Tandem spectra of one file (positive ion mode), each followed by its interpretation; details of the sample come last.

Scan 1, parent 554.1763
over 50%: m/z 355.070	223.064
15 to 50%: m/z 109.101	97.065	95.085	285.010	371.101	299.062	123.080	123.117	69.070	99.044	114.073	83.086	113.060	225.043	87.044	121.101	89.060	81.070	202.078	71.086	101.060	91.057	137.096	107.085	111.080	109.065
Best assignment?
Small ions: 123.117 C9H15+, 113.060 C6H9O2+, 111.080 C7H11O+, 109.101 C8H13+, 109.065 C7H9O+, 107.085 C8H11+, 101.060 C5H9O2+, 99.044 C5H7O2+, 97.065 C6H9O+, 95.085 C7H11+, 89.060 C4H9O2+, 87.044 C4H7O2+, 83.086 C6H11+, 81.070 C6H9+, 71.086 C5H11+, 69.070 C5H9+. Retention time: 672 s.

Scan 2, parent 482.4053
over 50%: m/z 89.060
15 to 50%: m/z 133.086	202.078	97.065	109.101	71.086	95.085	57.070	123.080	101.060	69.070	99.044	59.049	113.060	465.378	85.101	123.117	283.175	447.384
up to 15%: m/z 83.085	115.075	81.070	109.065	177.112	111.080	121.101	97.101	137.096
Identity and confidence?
Ion C25H56NO7+, likely [M+NH4]+ of C25H52O7; structure open. This scan alone may not settle the call. Retention time: 661 s.
Candidates for C25H52O7 [M+NH4]+, with the chance of each: CCCCCCCCCCCCCOCCOCCOCCOCCOCCOCCO 12% | CCCCCCCCCCCC(C)OCCOCCOCCOCCOCCOCCO (in silico) 4% | not listed 84%
Peak formulas, by exact mass: m/z 57.070 C4H9+ | m/z 59.049 C3H7O+ | m/z 69.070 C5H9+ | m/z 71.086 C5H11+ | m/z 81.070 C6H9+ | m/z 83.085 C6H11+ | m/z 85.101 C6H13+ | m/z 95.085 C7H11+ | m/z 97.065 C6H9O+ | m/z 97.101 C7H13+ | m/z 99.044 C5H7O2+ | m/z 101.060 C5H9O2+ | m/z 109.065 C7H9O+ | m/z 109.101 C8H13+ | m/z 111.080 C7H11O+ | m/z 113.060 C6H9O2+ | m/z 115.075 C6H11O2+ | m/z 123.117 C9H15+ | m/z 283.175 C12H27O7+ | m/z 465.378 C25H53O7+ (loss of NH3)

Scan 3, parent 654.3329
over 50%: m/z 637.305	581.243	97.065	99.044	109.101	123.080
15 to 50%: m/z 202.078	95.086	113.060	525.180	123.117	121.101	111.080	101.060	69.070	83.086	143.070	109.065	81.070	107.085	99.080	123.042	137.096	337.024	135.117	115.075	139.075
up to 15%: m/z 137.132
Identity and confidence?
Best ion formula, uncertain: C33H54NO8P2+. This scan alone may not settle the call. Retention time: 657 s.
Peak formulas, by exact mass: m/z 69.070 C5H9+ | m/z 81.070 C6H9+ | m/z 83.086 C6H11+ | m/z 95.086 C7H11+ | m/z 97.065 C6H9O+ | m/z 99.044 C5H7O2+ | m/z 99.080 C6H11O+ | m/z 101.060 C5H9O2+ | m/z 107.085 C8H11+ | m/z 109.065 C7H9O+ | m/z 109.101 C8H13+ | m/z 111.080 C7H11O+ | m/z 113.060 C6H9O2+ | m/z 115.075 C6H11O2+ | m/z 123.117 C9H15+ | m/z 135.117 C10H15+ | m/z 137.132 C10H17+ | m/z 139.075 C8H11O2+ | m/z 143.070 C7H11O3+ | m/z 337.024 C11H15O8P2+ | m/z 525.180 C25H35O8P2+ | m/z 581.243 C29H43O8P2+ (loss of C4H11N) | m/z 637.305 C33H51O8P2+ (loss of NH3)

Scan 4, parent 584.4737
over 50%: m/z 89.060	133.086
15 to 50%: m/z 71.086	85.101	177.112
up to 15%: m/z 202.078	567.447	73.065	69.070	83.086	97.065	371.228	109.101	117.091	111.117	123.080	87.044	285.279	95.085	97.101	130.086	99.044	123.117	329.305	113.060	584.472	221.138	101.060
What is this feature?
[M+NH4]+ of C30H62O9; a weak lead is CCCCCCCCCCCCCCOCCOCCOCCOCCOCCOCCOCCOCCO or something close to it. Likely class: Organooxygen compounds. Retention time: 677 s.
Candidates for C30H62O9 [M+NH4]+, with the chance of each: CCCCCCCCCCCCCCOCCOCCOCCOCCOCCOCCOCCOCCO 56% | not listed 44%
Peak formulas, by exact mass: m/z 69.070 C5H9+ | m/z 71.086 C5H11+ | m/z 73.065 C4H9O+ | m/z 83.086 C6H11+ | m/z 85.101 C6H13+ | m/z 87.044 C4H7O2+ | m/z 89.060 C4H9O2+ | m/z 95.085 C7H11+ | m/z 97.065 C6H9O+ | m/z 97.101 C7H13+ | m/z 99.044 C5H7O2+ | m/z 109.101 C8H13+ | m/z 111.117 C8H15+ | m/z 117.091 C6H13O2+ | m/z 123.117 C9H15+ | m/z 133.086 C6H13O3+ | m/z 177.112 C8H17O4+ | m/z 285.279 C18H37O2+ | m/z 371.228 C16H35O9+ | m/z 567.447 C30H63O9+ (loss of NH3) | m/z 584.472 C30H66NO9+ (precursor)

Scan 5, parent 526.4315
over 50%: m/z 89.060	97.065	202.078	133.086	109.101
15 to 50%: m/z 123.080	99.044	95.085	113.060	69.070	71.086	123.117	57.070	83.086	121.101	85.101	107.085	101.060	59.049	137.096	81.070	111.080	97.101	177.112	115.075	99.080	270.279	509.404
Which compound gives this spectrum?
Best ion formula, uncertain: C27H60NO8+. The call may need more than this one scan. Retention time: 661 s.
Candidates for C27H56O8 [M+NH4]+, with the chance of each: CCCCCCCCCCOCC(C)OCC(C)OCC(C)OCCOCCOCCOCCO (in silico) 13% | not listed 87%
Peak formulas, by exact mass: m/z 57.070 C4H9+ | m/z 59.049 C3H7O+ | m/z 69.070 C5H9+ | m/z 71.086 C5H11+ | m/z 81.070 C6H9+ | m/z 83.086 C6H11+ | m/z 85.101 C6H13+ | m/z 95.085 C7H11+ | m/z 97.065 C6H9O+ | m/z 97.101 C7H13+ | m/z 99.044 C5H7O2+ | m/z 99.080 C6H11O+ | m/z 101.060 C5H9O2+ | m/z 107.085 C8H11+ | m/z 109.101 C8H13+ | m/z 111.080 C7H11O+ | m/z 113.060 C6H9O2+ | m/z 115.075 C6H11O2+ | m/z 123.117 C9H15+ | m/z 270.279 C17H36NO+ | m/z 509.404 C27H57O8+ (loss of NH3)

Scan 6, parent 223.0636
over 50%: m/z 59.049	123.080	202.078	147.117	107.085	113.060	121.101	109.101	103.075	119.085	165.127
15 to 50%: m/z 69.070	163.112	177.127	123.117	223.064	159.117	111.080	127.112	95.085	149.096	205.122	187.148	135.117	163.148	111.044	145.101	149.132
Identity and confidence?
Small ions: 127.112 C8H15O+, 119.085 C9H11+, 113.060 C6H9O2+, 111.080 C7H11O+, 107.085 C8H11+, 103.075 C5H11O2+, 95.085 C7H11+, 69.070 C5H9+, 59.049 C3H7O+. Retention time: 671 s.

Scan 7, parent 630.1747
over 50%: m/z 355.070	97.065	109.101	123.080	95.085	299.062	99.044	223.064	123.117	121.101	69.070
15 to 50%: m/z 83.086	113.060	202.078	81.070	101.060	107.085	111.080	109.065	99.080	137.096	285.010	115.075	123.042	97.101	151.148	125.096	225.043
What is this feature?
Small ions: 151.148 C11H19+, 125.096 C8H13O+, 123.117 C9H15+, 115.075 C6H11O2+, 113.060 C6H9O2+, 111.080 C7H11O+, 109.101 C8H13+, 109.065 C7H9O+, 107.085 C8H11+, 101.060 C5H9O2+, 99.080 C6H11O+, 99.044 C5H7O2+, 97.101 C7H13+, 97.065 C6H9O+, 95.085 C7H11+, 83.086 C6H11+, 81.070 C6H9+, 69.070 C5H9+. Retention time: 653 s.

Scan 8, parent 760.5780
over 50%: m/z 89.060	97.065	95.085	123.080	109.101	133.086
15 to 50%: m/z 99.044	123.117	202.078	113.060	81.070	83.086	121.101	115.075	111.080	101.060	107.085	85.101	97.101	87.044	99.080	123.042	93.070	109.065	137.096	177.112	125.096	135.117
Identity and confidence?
Best ion formula, uncertain: C38H82NO13+. The call may need more than this one scan. Retention time: 673 s.
Candidates for C38H78O13 [M+NH4]+, with the chance of each: CCCCCCCCCCCCCCOCCOCCOCCOCCOCCOCCOCCOCCOCCOCCOCCOCCO 31% | not listed 69%
Peak formulas, by exact mass: m/z 81.070 C6H9+ | m/z 83.086 C6H11+ | m/z 85.101 C6H13+ | m/z 87.044 C4H7O2+ | m/z 89.060 C4H9O2+ | m/z 93.070 C7H9+ | m/z 95.085 C7H11+ | m/z 97.065 C6H9O+ | m/z 97.101 C7H13+ | m/z 99.044 C5H7O2+ | m/z 99.080 C6H11O+ | m/z 101.060 C5H9O2+ | m/z 107.085 C8H11+ | m/z 109.065 C7H9O+ | m/z 109.101 C8H13+ | m/z 111.080 C7H11O+ | m/z 113.060 C6H9O2+ | m/z 115.075 C6H11O2+ | m/z 123.117 C9H15+ | m/z 125.096 C8H13O+ | m/z 133.086 C6H13O3+ | m/z 135.117 C10H15+ | m/z 177.112 C8H17O4+

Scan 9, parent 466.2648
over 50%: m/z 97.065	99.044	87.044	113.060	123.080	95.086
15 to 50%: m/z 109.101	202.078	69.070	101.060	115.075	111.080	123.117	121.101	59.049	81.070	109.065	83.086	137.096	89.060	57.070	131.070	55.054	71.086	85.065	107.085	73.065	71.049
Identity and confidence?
Ion C21H40NO10+, likely [M+NH4]+ of C21H36O10; structure open. Retention time: 674 s.
Peak formulas, by exact mass: m/z 55.054 C4H7+ | m/z 57.070 C4H9+ | m/z 59.049 C3H7O+ | m/z 69.070 C5H9+ | m/z 71.049 C4H7O+ | m/z 71.086 C5H11+ | m/z 73.065 C4H9O+ | m/z 81.070 C6H9+ | m/z 83.086 C6H11+ | m/z 85.065 C5H9O+ | m/z 87.044 C4H7O2+ | m/z 89.060 C4H9O2+ | m/z 95.086 C7H11+ | m/z 97.065 C6H9O+ | m/z 99.044 C5H7O2+ | m/z 101.060 C5H9O2+ | m/z 107.085 C8H11+ | m/z 109.065 C7H9O+ | m/z 109.101 C8H13+ | m/z 111.080 C7H11O+ | m/z 113.060 C6H9O2+ | m/z 115.075 C6H11O2+ | m/z 123.117 C9H15+ | m/z 131.070 C6H11O3+

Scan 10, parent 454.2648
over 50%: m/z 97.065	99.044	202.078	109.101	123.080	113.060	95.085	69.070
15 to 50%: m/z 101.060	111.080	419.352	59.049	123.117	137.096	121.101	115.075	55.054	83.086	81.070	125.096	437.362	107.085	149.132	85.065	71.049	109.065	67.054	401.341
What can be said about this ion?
Ion C20H40NO10+, likely [M+NH4]+ of C20H36O10; structure open. Retention time: 652 s.
Peak formulas, by exact mass: m/z 55.054 C4H7+ | m/z 59.049 C3H7O+ | m/z 67.054 C5H7+ | m/z 69.070 C5H9+ | m/z 71.049 C4H7O+ | m/z 81.070 C6H9+ | m/z 83.086 C6H11+ | m/z 85.065 C5H9O+ | m/z 95.085 C7H11+ | m/z 97.065 C6H9O+ | m/z 99.044 C5H7O2+ | m/z 101.060 C5H9O2+ | m/z 107.085 C8H11+ | m/z 109.065 C7H9O+ | m/z 109.101 C8H13+ | m/z 111.080 C7H11O+ | m/z 113.060 C6H9O2+ | m/z 115.075 C6H11O2+ | m/z 123.117 C9H15+ | m/z 125.096 C8H13O+ | m/z 149.132 C11H17+

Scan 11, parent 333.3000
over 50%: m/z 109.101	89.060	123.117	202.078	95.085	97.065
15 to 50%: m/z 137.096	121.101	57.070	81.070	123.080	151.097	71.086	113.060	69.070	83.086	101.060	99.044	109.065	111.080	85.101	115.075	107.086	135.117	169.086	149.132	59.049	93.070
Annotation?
Best ion formula, uncertain: C19H41O4+. The call may need more than this one scan. Retention time: 664 s.
Candidates for C19H40O4 [M+H]+, with the chance of each: 2-[2-(2-tridecoxyethoxy)ethoxy]ethanol, CCCCCCCCCCCCCOCCOCCOCCO 26% | not listed 74%
Peak formulas, by exact mass: m/z 57.070 C4H9+ | m/z 59.049 C3H7O+ | m/z 69.070 C5H9+ | m/z 71.086 C5H11+ | m/z 81.070 C6H9+ | m/z 83.086 C6H11+ | m/z 85.101 C6H13+ | m/z 93.070 C7H9+ | m/z 95.085 C7H11+ | m/z 97.065 C6H9O+ | m/z 99.044 C5H7O2+ | m/z 101.060 C5H9O2+ | m/z 107.086 C8H11+ | m/z 109.065 C7H9O+ | m/z 109.101 C8H13+ | m/z 111.080 C7H11O+ | m/z 113.060 C6H9O2+ | m/z 115.075 C6H11O2+ | m/z 123.117 C9H15+ | m/z 135.117 C10H15+ | m/z 149.132 C11H17+ | m/z 151.097 C6H15O4+

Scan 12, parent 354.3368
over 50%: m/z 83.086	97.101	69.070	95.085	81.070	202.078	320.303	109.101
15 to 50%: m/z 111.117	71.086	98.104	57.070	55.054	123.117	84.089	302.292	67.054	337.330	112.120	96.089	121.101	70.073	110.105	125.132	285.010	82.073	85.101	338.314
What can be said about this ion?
Best ion formula, uncertain: C22H44NO2+. Retention time: 676 s.
Peak formulas, by exact mass: m/z 55.054 C4H7+ | m/z 57.070 C4H9+ | m/z 67.054 C5H7+ | m/z 69.070 C5H9+ | m/z 71.086 C5H11+ | m/z 81.070 C6H9+ | m/z 83.086 C6H11+ | m/z 85.101 C6H13+ | m/z 95.085 C7H11+ | m/z 97.101 C7H13+ | m/z 109.101 C8H13+ | m/z 111.117 C8H15+ | m/z 123.117 C9H15+ | m/z 125.132 C9H17+

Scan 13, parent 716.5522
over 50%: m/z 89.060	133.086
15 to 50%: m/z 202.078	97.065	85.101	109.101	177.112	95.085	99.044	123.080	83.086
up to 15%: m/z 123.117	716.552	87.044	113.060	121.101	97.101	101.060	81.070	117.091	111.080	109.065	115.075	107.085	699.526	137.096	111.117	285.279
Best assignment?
Ion C36H78NO12+, likely [M+NH4]+ of C36H74O12; structure open. Retention time: 674 s.
Candidates for C36H74O12 [M+NH4]+, with the chance of each: CCCCCCCCCCCCCCOCCOCCOCCOCCOCCOCCOCCOCCOCCOCCOCCO 33% | CCCCCCCCOCCOCCOCCOCCOCCOCCOCCOCCOCCOCCOCCOCCCCCC 11% | not listed 56%
Peak formulas, by exact mass: m/z 81.070 C6H9+ | m/z 83.086 C6H11+ | m/z 85.101 C6H13+ | m/z 87.044 C4H7O2+ | m/z 89.060 C4H9O2+ | m/z 95.085 C7H11+ | m/z 97.065 C6H9O+ | m/z 97.101 C7H13+ | m/z 99.044 C5H7O2+ | m/z 101.060 C5H9O2+ | m/z 107.085 C8H11+ | m/z 109.065 C7H9O+ | m/z 109.101 C8H13+ | m/z 111.080 C7H11O+ | m/z 111.117 C8H15+ | m/z 113.060 C6H9O2+ | m/z 115.075 C6H11O2+ | m/z 117.091 C6H13O2+ | m/z 123.117 C9H15+ | m/z 133.086 C6H13O3+ | m/z 177.112 C8H17O4+ | m/z 285.279 C18H37O2+ | m/z 699.526 C36H75O12+ (loss of NH3) | m/z 716.552 C36H78NO12+ (precursor)

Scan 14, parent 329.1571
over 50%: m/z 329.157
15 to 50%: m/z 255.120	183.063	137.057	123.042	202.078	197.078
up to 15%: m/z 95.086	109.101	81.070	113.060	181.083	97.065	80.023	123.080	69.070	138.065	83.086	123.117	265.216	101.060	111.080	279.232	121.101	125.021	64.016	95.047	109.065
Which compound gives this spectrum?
Ion C14H26NaO7+, likely [M+Na]+ of C14H26O7; structure open. Retention time: 675 s.
Peak formulas, by exact mass: m/z 69.070 C5H9+ | m/z 81.070 C6H9+ | m/z 83.086 C6H11+ | m/z 95.047 C4H8NaO+ | m/z 95.086 C7H11+ | m/z 97.065 C6H9O+ | m/z 101.060 C5H9O2+ | m/z 109.065 C7H9O+ | m/z 109.101 C8H13+ | m/z 111.080 C7H11O+ | m/z 113.060 C6H9O2+ | m/z 123.042 C5H8NaO2+ | m/z 123.117 C9H15+ | m/z 125.021 C4H6NaO3+ | m/z 137.057 C6H10NaO2+ | m/z 181.083 C8H14NaO3+ | m/z 183.063 C7H12NaO4+ | m/z 197.078 C8H14NaO4+ | m/z 255.120 C11H20NaO5+ (loss of C3H6O2) | m/z 329.157 C14H26NaO7+ (precursor)

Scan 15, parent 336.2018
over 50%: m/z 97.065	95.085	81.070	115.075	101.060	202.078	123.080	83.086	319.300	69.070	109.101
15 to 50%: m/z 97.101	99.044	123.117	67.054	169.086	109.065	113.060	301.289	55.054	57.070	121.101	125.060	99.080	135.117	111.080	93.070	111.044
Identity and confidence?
Ion C15H30NO7+, likely [M+NH4]+ of C15H26O7; structure open. Retention time: 657 s.
Peak formulas, by exact mass: m/z 55.054 C4H7+ | m/z 57.070 C4H9+ | m/z 67.054 C5H7+ | m/z 69.070 C5H9+ | m/z 81.070 C6H9+ | m/z 83.086 C6H11+ | m/z 93.070 C7H9+ | m/z 95.085 C7H11+ | m/z 97.065 C6H9O+ | m/z 97.101 C7H13+ | m/z 99.044 C5H7O2+ | m/z 99.080 C6H11O+ | m/z 101.060 C5H9O2+ | m/z 109.065 C7H9O+ | m/z 109.101 C8H13+ | m/z 111.044 C6H7O2+ | m/z 111.080 C7H11O+ | m/z 113.060 C6H9O2+ | m/z 115.075 C6H11O2+ | m/z 123.117 C9H15+ | m/z 125.060 C7H9O2+ | m/z 135.117 C10H15+ | m/z 169.086 C9H13O3+

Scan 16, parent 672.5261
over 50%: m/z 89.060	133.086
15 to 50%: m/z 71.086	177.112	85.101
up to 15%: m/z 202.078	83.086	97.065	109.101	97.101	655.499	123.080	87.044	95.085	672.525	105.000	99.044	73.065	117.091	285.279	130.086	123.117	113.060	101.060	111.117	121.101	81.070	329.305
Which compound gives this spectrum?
Ion C34H74NO11+, likely [M+NH4]+ of C34H70O11; structure open. Likely class: Organooxygen compounds. Retention time: 675 s.
Candidates for C34H70O11 [M+NH4]+, with the chance of each: CCCCCCCCCCCCCCOCCOCCOCCOCCOCCOCCOCCOCCOCCOCCO 39% | CCCCCCCCOCCOCCOCCOCCOCCOCCOCCOCCOCCOCCOCCCCCC 11% | CCCCCCCOCCOCCOCCOCCOCCOCCOCCOCCOCCOCCOCCCCCCC 4% | not listed 46%
Peak formulas, by exact mass: m/z 71.086 C5H11+ | m/z 73.065 C4H9O+ | m/z 81.070 C6H9+ | m/z 83.086 C6H11+ | m/z 85.101 C6H13+ | m/z 87.044 C4H7O2+ | m/z 89.060 C4H9O2+ | m/z 95.085 C7H11+ | m/z 97.065 C6H9O+ | m/z 97.101 C7H13+ | m/z 99.044 C5H7O2+ | m/z 101.060 C5H9O2+ | m/z 109.101 C8H13+ | m/z 111.117 C8H15+ | m/z 113.060 C6H9O2+ | m/z 117.091 C6H13O2+ | m/z 123.117 C9H15+ | m/z 133.086 C6H13O3+ | m/z 177.112 C8H17O4+ | m/z 285.279 C18H37O2+ | m/z 329.305 C20H41O3+ | m/z 655.499 C34H71O11+ (loss of NH3) | m/z 672.525 C34H74NO11+ (precursor)

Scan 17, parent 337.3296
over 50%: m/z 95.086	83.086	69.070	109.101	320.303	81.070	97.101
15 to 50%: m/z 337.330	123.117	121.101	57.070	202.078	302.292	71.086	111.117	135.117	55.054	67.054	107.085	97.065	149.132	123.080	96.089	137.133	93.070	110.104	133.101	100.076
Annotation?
Neutral losses: NH3 to 320.303, H2O + NH3 to 302.292. Small ions: 137.133 C10H17+, 135.117 C10H15+, 133.101 C10H13+, 123.117 C9H15+, 111.117 C8H15+, 109.101 C8H13+, 107.085 C8H11+, 100.076 C5H10NO+, 97.101 C7H13+, 97.065 C6H9O+, 95.086 C7H11+, 93.070 C7H9+, 83.086 C6H11+, 81.070 C6H9+, 71.086 C5H11+, 69.070 C5H9+, 67.054 C5H7+, 57.070 C4H9+, 55.054 C4H7+. Retention time: 677 s.

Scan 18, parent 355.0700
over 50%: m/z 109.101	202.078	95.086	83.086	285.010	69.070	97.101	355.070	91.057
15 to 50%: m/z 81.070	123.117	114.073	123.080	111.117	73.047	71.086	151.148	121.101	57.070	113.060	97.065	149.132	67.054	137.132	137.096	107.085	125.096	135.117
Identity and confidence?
Small ions: 151.148 C11H19+, 149.132 C11H17+, 137.132 C10H17+, 135.117 C10H15+, 125.096 C8H13O+, 123.117 C9H15+, 113.060 C6H9O2+, 111.117 C8H15+, 109.101 C8H13+, 107.085 C8H11+, 97.101 C7H13+, 97.065 C6H9O+, 95.086 C7H11+, 83.086 C6H11+, 81.070 C6H9+, 71.086 C5H11+, 69.070 C5H9+, 67.054 C5H7+, 57.070 C4H9+. Retention time: 671 s.

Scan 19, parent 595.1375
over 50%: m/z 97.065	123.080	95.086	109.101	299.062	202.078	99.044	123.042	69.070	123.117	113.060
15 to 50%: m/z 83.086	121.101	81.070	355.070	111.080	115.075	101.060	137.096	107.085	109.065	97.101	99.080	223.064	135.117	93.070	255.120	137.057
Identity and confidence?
Reads as siloxane background ion. This scan alone may not settle the call. Retention time: 657 s.

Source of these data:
MS platform: Orbitrap Exploris 120
Preparation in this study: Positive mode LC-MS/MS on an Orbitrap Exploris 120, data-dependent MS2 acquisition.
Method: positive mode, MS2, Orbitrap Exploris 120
Material: marine dissolved organic matter
Study: DOM Interlab LCMS Study - Lab 19
